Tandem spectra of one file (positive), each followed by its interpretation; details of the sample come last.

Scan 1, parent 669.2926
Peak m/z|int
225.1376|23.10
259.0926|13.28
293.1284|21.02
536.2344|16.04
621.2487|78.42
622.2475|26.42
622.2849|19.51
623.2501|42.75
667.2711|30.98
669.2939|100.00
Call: Mass differences fit C2H6O to 623.2501. It comes off at 9.6 min.

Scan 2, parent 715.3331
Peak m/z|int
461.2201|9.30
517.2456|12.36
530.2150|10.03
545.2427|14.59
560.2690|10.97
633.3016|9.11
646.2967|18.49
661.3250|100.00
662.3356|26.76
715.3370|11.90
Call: Formula candidates: C35H53N2NaO10P+ 0.23. It comes off at 9.9 min.

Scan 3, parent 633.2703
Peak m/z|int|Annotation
295.1964|20.07|
313.2072|28.56|
331.2165|31.35|C23H27N2+
471.2124|17.21|
487.2080|30.71|C28H29N3O5+•
551.4295|20.43|
552.4388|15.86|
573.2496|79.44|C35H33N4O4+
574.2516|29.42|
633.2739|100.00|precursor
Call: Tentative composition C37H37N4O6+. This ion alone may not settle the call. It comes off at 9.9 min.

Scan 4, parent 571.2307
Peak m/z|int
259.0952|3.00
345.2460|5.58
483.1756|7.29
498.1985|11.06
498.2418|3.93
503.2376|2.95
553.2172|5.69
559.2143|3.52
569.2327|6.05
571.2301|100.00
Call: Tentative composition C32H36NaO8+. It comes off at 10.0 min.

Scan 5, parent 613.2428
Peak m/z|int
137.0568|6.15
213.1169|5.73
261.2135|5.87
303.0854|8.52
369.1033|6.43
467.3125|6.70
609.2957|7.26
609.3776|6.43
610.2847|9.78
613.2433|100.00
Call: Tentative composition C35H34N4NaO5+. This ion alone may not settle the call. It comes off at 10.5 min.

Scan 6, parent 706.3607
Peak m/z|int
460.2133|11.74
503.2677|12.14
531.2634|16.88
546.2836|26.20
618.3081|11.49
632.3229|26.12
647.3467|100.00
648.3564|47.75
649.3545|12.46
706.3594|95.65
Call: Unknown. It comes off at 10.8 min.

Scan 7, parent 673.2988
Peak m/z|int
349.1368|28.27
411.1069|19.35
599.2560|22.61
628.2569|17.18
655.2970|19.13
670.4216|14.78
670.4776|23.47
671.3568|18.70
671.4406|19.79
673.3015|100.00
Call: Tentative composition C38H42N4NaO6+. This ion alone may not settle the call. It comes off at 11.2 min.

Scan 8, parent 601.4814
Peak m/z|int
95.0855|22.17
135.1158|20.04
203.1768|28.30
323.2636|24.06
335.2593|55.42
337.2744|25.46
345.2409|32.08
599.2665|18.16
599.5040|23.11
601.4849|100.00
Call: Tentative composition C38H65O5+. It comes off at 11.2 min.

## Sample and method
Sample origin: Citrus sinensis
Acquired on: maXis 4G
Study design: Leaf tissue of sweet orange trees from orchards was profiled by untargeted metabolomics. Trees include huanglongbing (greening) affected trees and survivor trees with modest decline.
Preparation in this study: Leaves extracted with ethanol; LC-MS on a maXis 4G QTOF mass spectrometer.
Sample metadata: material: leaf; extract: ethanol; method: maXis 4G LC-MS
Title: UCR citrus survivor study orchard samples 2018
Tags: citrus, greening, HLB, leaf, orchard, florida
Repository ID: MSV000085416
